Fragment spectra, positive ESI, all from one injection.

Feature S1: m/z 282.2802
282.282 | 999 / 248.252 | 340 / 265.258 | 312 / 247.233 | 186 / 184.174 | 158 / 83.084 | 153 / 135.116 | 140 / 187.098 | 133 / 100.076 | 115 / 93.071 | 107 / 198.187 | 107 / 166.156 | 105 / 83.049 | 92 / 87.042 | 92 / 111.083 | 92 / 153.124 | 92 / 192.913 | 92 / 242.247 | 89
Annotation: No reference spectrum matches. Formula: undetermined. Retention time: 5.9 min.

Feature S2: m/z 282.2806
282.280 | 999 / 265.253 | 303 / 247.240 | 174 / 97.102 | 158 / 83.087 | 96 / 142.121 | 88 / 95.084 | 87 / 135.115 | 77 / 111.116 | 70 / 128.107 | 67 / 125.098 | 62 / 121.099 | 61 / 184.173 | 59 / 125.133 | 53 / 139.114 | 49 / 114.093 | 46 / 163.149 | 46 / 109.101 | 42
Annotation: Composition C18H36NO+; not identified further. A better scan would help confirm this. Retention time: 5.9 min.

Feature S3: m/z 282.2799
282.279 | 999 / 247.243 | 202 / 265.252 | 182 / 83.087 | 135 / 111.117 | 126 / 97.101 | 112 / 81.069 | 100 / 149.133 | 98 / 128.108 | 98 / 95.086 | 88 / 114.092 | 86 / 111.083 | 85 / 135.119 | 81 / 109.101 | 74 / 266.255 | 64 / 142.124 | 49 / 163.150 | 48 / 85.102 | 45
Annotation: A weak lead: FA 18:1 amide, C18H35NO, [M+H]+. (p = 0.51). Retention time: 5.9 min.
Assigned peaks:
  282.279 precursor
  265.252 C18H33O+
  247.243 C18H31+
  149.133 C11H17+
  128.108 C7H14NO+
  114.092 C6H12NO+
  111.117 C8H15+
  109.101 C8H13+
  97.101 C7H13+
  95.086 C7H11+
  85.102 C6H13+
  81.069 C6H9+

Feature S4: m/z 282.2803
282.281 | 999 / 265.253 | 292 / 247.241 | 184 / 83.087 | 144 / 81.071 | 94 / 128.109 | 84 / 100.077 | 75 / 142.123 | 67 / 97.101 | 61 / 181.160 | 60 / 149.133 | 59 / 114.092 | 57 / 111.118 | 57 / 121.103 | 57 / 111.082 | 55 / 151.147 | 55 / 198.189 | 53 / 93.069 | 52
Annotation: Composition C18H36NO+; not identified further. A better scan would help confirm this. Retention time: 5.9 min.

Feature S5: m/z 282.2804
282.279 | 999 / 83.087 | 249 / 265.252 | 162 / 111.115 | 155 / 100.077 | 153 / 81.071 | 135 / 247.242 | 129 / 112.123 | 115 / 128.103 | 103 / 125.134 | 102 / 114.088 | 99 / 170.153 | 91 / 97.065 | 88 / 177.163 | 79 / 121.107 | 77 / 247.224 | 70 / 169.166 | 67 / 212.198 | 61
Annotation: Composition C18H36NO+; not identified further. A better scan would help confirm this. Retention time: 6.0 min.

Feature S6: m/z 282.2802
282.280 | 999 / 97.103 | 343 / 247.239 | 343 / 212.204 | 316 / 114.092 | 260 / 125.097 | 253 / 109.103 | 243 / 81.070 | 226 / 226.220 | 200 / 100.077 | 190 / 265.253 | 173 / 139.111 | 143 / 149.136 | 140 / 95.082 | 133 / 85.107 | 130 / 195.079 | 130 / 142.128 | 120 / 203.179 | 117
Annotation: Composition C18H36NO+; not identified further. Retention time: 6.0 min.

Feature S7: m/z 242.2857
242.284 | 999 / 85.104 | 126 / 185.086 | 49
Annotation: Tentative composition C16H36N+. A better scan would help confirm this. Retention time: 6.0 min.

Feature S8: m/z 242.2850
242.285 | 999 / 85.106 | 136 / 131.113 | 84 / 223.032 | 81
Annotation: Tentative composition C16H36N+. Retention time: 6.3 min.

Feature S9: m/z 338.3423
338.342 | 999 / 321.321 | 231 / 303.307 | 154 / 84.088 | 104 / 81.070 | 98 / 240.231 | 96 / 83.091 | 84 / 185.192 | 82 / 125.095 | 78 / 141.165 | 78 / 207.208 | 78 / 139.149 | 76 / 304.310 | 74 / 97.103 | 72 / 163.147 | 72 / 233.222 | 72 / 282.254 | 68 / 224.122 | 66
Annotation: Tentative composition C22H44NO+. Retention time: 6.8 min.

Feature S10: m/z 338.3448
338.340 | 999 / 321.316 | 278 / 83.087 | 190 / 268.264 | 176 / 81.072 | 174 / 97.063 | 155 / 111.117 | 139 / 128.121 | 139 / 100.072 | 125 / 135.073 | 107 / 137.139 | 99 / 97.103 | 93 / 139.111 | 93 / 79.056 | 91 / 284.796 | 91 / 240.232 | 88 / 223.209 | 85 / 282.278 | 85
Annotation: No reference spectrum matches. Formula: undetermined. Retention time: 7.4 min.

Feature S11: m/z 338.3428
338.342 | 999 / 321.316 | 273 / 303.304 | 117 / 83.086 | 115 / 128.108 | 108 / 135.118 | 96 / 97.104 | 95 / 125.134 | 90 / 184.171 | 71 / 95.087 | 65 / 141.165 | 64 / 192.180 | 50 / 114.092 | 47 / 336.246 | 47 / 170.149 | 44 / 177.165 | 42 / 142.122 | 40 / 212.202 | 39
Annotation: A weak lead: FA 22:1 amide, C22H43NO, [M+H]+. (p = 0.53). Retention time: 7.4 min.
Assigned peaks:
  338.342 precursor
  321.316 C22H41O+
  303.304 C22H39+
  212.202 C13H26NO+
  184.171 C11H22NO+
  177.165 C13H21+
  142.122 C8H16NO+
  128.108 C7H14NO+
  114.092 C6H12NO+
  83.086 C6H11+

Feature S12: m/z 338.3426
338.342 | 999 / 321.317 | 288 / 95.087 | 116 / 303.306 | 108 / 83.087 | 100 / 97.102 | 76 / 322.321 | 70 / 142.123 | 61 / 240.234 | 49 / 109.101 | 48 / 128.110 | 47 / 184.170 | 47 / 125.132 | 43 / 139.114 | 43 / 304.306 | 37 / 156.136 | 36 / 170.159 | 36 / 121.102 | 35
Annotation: Composition C22H44NO+; not identified further. A better scan would help confirm this. Retention time: 7.4 min.

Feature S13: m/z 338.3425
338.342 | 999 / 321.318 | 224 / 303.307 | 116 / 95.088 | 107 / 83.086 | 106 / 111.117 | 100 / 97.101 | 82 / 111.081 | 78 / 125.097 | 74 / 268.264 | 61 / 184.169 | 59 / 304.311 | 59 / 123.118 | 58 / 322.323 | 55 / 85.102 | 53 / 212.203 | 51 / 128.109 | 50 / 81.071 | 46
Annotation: A weak lead: FA 22:1 amide, C22H43NO, [M+H]+. Retention time: 7.4 min.

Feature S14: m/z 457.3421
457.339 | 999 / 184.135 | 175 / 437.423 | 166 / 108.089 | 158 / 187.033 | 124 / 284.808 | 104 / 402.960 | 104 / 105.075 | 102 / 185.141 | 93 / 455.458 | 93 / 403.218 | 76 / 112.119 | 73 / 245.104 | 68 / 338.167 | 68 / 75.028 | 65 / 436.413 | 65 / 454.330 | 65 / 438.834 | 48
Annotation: Tentative composition C28H45N2O3+. A better scan would help confirm this. Retention time: 7.5 min.

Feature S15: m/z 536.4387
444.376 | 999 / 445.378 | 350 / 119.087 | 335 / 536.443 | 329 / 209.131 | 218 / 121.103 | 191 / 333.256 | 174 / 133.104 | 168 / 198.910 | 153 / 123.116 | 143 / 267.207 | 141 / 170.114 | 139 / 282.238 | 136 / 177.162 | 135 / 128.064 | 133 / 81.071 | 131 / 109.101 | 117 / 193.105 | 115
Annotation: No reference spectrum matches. Formula: undetermined. Retention time: 7.5 min.

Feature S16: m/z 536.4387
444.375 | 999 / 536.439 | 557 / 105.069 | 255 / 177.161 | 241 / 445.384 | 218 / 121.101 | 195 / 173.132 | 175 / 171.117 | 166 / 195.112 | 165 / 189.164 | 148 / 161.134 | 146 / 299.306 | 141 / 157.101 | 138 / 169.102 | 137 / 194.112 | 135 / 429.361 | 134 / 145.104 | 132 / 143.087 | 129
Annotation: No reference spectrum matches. Formula: undetermined. Retention time: 7.5 min.

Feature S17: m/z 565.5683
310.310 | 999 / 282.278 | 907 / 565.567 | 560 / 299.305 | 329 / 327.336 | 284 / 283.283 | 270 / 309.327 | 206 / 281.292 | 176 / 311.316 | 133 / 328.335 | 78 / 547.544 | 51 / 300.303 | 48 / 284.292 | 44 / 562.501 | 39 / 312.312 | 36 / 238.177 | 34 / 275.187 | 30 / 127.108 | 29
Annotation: Likely N-[2-(hexadecanoylamino)ethyl]octadecanamide, CCCCCCCCCCCCCCCCCC(=O)NCCNC(=O)CCCCCCCCCCCCCCC or a close isomer (C36H72N2O2, [M+H]+). (p = 0.72). Retention time: 7.6 min.
Structure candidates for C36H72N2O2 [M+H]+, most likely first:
  N-[2-(hexadecanoylamino)ethyl]octadecanamide, CCCCCCCCCCCCCCCCCC(=O)NCCNC(=O)CCCCCCCCCCCCCCC (72%)
  not listed (28%)
Assigned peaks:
  565.567 precursor
  327.336 C20H43N2O+
  310.310 C20H40NO+
  309.327 C20H41N2+
  299.305 C18H39N2O+
  282.278 C18H36NO+

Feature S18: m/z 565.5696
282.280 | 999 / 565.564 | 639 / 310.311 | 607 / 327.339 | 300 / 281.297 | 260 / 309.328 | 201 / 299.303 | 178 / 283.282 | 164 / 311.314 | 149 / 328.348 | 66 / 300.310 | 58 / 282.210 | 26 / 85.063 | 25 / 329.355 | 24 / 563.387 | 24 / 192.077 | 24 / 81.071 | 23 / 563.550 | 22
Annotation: Tentatively N-[2-(hexadecanoylamino)ethyl]octadecanamide, CCCCCCCCCCCCCCCCCC(=O)NCCNC(=O)CCCCCCCCCCCCCCC or a related isomer (C36H72N2O2, [M+H]+). A better scan would help confirm this. (p = 0.57). Retention time: 7.7 min.
Structure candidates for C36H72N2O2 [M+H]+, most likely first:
  N-[2-(hexadecanoylamino)ethyl]octadecanamide, CCCCCCCCCCCCCCCCCC(=O)NCCNC(=O)CCCCCCCCCCCCCCC (57%)
  not listed (43%)
Assigned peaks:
  565.564 precursor
  310.311 C20H40NO+
  309.328 C20H41N2+
  282.280 C18H36NO+

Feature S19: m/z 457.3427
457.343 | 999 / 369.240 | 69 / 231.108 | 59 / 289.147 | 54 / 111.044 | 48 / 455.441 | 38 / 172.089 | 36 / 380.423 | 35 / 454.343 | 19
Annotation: Tentative composition C28H45N2O3+. Retention time: 7.8 min.

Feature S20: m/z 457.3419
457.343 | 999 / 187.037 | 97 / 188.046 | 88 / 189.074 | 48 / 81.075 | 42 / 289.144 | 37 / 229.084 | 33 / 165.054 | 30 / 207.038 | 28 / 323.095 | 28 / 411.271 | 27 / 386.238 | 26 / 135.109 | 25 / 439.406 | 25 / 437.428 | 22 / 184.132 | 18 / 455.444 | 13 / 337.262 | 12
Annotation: Tentative composition C24H51NaO4P+. This ion alone may not settle the call. Retention time: 7.8 min.

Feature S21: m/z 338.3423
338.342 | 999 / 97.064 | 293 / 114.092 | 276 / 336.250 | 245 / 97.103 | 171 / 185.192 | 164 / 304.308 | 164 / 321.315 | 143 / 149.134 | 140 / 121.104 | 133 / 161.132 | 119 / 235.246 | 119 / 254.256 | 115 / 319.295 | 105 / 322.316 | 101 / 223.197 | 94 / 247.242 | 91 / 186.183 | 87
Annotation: Tentative composition C22H44NO+. Retention time: 7.9 min.

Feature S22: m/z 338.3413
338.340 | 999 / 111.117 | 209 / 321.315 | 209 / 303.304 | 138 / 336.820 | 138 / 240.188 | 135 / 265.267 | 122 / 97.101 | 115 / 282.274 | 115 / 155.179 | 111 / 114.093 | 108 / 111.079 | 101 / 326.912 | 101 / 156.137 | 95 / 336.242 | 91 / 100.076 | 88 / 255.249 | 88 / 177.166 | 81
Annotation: C22H44NO+; most likely C22H43NO as [M+H]+. No structure assigned. Retention time: 7.9 min.

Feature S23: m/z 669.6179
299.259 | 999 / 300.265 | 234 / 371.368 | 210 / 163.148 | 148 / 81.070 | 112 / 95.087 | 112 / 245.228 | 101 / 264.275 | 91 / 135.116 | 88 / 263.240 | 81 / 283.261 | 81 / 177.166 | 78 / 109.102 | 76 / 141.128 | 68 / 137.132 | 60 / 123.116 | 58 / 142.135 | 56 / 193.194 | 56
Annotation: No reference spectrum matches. Candidate ion formulas, none certain: C45H81O3+ (score 0.77, explains 71%). If right, neutral C45H80O3, [M+H]+. Assuming C45H81O3+: main product ions: 371.368 C27H47+, 299.259 C18H35O3+, 245.228 C18H29+, 163.148 C12H19+, 141.128 C9H17O+, 137.132 C10H17+, 135.116 C10H15+, 123.116 C9H15+, 109.102 C8H13+, 81.070 C6H9+. Retention time: 8.0 min.

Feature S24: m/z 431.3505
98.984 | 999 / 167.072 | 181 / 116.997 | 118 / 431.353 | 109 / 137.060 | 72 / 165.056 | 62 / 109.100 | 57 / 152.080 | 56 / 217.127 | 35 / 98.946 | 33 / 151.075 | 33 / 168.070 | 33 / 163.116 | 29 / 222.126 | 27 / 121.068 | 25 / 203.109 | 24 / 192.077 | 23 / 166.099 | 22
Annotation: Tentative composition C28H47O3+. A better scan would help confirm this. Much of the strong signal is not assigned to this ion. Retention time: 8.0 min.

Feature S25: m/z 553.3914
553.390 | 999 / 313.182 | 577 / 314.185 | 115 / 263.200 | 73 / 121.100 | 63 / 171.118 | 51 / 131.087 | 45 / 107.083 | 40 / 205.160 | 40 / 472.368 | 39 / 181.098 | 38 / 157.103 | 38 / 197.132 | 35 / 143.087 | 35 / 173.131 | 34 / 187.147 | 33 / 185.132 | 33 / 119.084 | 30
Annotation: Tentative composition C30H58NaO5S+. This ion alone may not settle the call. (p = 0.65). Retention time: 8.0 min.
Assigned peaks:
  553.390 precursor
  263.200 C17H27O2+
  205.160 C14H21O+
  187.147 C14H19+
  185.132 C14H17+
  171.118 C13H15+
  157.103 C9H17S+

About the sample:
Mass spectrometer: maXis
Run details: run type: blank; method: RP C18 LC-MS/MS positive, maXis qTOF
Dataset: AMG 500 antibiotics 09222016
